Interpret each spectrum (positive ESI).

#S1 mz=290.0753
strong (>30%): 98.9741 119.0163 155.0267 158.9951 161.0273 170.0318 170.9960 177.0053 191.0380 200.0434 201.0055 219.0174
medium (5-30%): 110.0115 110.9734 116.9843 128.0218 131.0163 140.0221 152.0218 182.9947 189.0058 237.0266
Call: Mass differences fit C6H10O5 to 128.0218, C6H12O6 to 110.0115. Eluted at 0.3 min.

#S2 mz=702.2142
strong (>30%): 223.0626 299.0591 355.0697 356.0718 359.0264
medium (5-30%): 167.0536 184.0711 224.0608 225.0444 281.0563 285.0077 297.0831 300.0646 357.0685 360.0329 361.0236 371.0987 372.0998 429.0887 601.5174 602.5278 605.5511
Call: Reads as siloxane background ion. Estimated probability 0.95. Eluted at 10.0 min.

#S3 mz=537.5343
strong (>30%): 282.2775 [C18H36NO+]
medium (5-30%): 281.2938 [C18H37N2+] 283.2811 299.3063 [C18H39N2O+]
weak (<5%): 284.2836 300.3077 535.3231 537.5305 [C34H69N2O2+ (precursor)]
Call: [M+H]+ of C34H68N2O2; a weak lead is N-[2-(hexadecanoylamino)ethyl]hexadecanamide, CCCCCCCCCCCCCCCC(=O)NCCNC(=O)CCCCCCCCCCCCCCC or something close to it. Estimated probability 0.68. Eluted at 12.0 min.
Structure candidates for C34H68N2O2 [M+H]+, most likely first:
- N-[2-(hexadecanoylamino)ethyl]hexadecanamide, CCCCCCCCCCCCCCCC(=O)NCCNC(=O)CCCCCCCCCCCCCCC, p=68%
- not listed, p=32%

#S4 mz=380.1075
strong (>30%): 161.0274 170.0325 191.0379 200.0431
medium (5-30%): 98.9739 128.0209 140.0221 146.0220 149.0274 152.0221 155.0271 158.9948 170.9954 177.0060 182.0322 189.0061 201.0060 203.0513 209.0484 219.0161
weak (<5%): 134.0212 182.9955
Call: Mass differences fit C6H12O6 to 200.0431. Eluted at 0.3 min.

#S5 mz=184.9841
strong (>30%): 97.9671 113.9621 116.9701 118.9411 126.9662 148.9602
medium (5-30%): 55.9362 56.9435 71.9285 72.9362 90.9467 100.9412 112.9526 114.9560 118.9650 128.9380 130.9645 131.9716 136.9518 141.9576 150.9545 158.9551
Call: Reads as inorganic or metal-containing ion. Estimated probability 0.80. Eluted at 13.3 min.

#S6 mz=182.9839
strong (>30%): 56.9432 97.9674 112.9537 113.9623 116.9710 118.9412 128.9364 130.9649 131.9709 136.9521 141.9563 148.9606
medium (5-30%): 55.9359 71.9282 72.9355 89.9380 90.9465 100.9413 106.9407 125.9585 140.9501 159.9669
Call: Reads as inorganic or metal-containing ion. Estimated probability 0.80. Eluted at 13.3 min.

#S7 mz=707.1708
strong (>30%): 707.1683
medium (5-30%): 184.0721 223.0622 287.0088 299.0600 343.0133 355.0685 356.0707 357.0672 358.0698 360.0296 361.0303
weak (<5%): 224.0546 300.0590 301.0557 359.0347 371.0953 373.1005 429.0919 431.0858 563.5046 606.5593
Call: Reads as siloxane background ion. This scan alone may not settle the call. Estimated probability 0.93. Eluted at 10.0 min.

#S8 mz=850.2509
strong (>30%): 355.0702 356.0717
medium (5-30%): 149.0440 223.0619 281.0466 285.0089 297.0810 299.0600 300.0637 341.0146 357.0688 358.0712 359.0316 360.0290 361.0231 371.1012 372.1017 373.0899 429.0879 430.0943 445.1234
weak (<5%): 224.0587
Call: Reads as siloxane background ion. Estimated probability 0.95. Eluted at 11.0 min.

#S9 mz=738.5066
strong (>30%): 306.2788 [C20H36NO+] 601.5197
medium (5-30%): 120.9642 164.0064 307.2822 575.5069 597.4856 602.5209 695.4596 [C37H69NaO8P+] 738.5066 [C39H74NNaO8P+ (precursor)]
weak (<5%): 109.1006 263.2379 265.2543 308.2918 337.2729 [C21H37O3+] 576.5086 598.4951 599.4990 696.4615
Call: Ion C39H74NNaO8P+, likely [M+Na]+ of C39H74NO8P; structure open. Estimated probability 0.79. Eluted at 9.6 min.

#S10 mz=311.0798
strong (>30%): 108.0431 [C6H6NO+] 156.0752 [C6H10N3O2+ from *Nc1cc(OC)nc(OC)n1]
medium (5-30%): 92.0468 127.0468 141.0520 154.0600 [C6H8N3O2+ from *Nc1cc(OC)nc(OC)n1] 155.0673 156.0099 [C6H6NO2S+ from *S(=O)(=O)c1ccc(N)cc1] 157.0767 173.0564 218.0172 245.1015 [C12H13N4O2+] 311.0797 [C12H15N4O4S+ (precursor)]
weak (<5%): 109.0472 157.0474 230.0798
Call: [M+H]+ of C12H14N4O4S, probably Sulfadimethoxine, COc1cc(NS(=O)(=O)c2ccc(N)cc2)nc(OC)n1. Likely class: Benzene and substituted derivatives. Estimated probability 0.78. Eluted at 4.4 min.
Structure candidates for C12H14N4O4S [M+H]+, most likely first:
- Sulfadimethoxine, COc1cc(NS(=O)(=O)c2ccc(N)cc2)nc(OC)n1, p=78%
- sulphamoprine, COc1cc(OC)nc(NS(=O)(=O)c2ccc(N)cc2)n1, p=9%
- Sulfadoxine, COc1ncnc(NS(=O)(=O)c2ccc(N)cc2)c1OC, p=5%
- not listed, p=8%

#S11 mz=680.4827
strong (>30%): 495.2664 [C30H40O4P+] 551.3290 [C34H48O4P+] 552.3333 607.3895 [C38H56O4P+] 608.3963 [C38H57O4P+•] 663.4537 [C42H64O4P+]
medium (5-30%): 439.2052 440.2067 496.2753 497.2695 553.3332 609.4009 664.4487 [C41H63NO4P+] 665.4603 677.4073 677.4781
Call: Best ion formula, uncertain: C42H67NO4P+. Estimated probability 0.86. Eluted at 11.8 min.

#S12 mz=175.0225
strong (>30%): 68.9960 [C3HO2+] 111.0062
medium (5-30%): 87.0063 129.0169 [C5H5O4+] 139.0014
weak (<5%): 68.9746 69.9965 112.0104 115.0022
Call: Composition C6H7O6+; not identified further. Estimated probability 1.00. Eluted at 0.4 min.
Structure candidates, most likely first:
- Citric acid, O=C(O)CC(O)(CC(=O)O)C(=O)O as [M+H-H2O]+, p=30%
- Aconitic acid, O=C(O)C=C(CC(=O)O)C(=O)O as [M+H]+, p=11%
- 3,4-dihydroxyhexa-2,4-dienedioic acid, O=C(O)C=C(O)C(O)=CC(=O)O as [M+H]+, p=5%
- not listed, p=54%

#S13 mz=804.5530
strong (>30%): 146.9799 599.5051 621.4836 745.4802 746.4803 [C41H72NaO8P+•] 804.5513 [C44H80NNaO8P+ (precursor)]
medium (5-30%): 184.0728 465.2420 600.5057 622.4912 623.4970 660.5974
weak (<5%): 86.0945 107.0797 123.1159 164.9896 263.2358 [C18H31O+] 502.3252 601.5109 659.5940 661.6139 747.4919 [C41H73NaO8P+]
Call: Composition C44H80NNaO8P+; not identified further. Estimated probability 0.98. Eluted at 9.6 min.

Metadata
Source given for the study: food metagenome
Acquired on: maXis
Preparation in this study: Ethanol extraction of food; C18 reversed-phase UHPLC, Bruker maXis Impact QTOF, positive polarity LC-MS/MS.
Study design: Untargeted LC-MS/MS metabolomics of commercial candy and confectionery products from the Global FoodOmics project. Each food item is extracted with ethanol and compared across product types; blanks and a standard mix are included.
Method: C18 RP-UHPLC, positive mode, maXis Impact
Extract: ethanol
Material: Candy_NFS
Title: GFOP - Food - Plate23 candy complex
Accession: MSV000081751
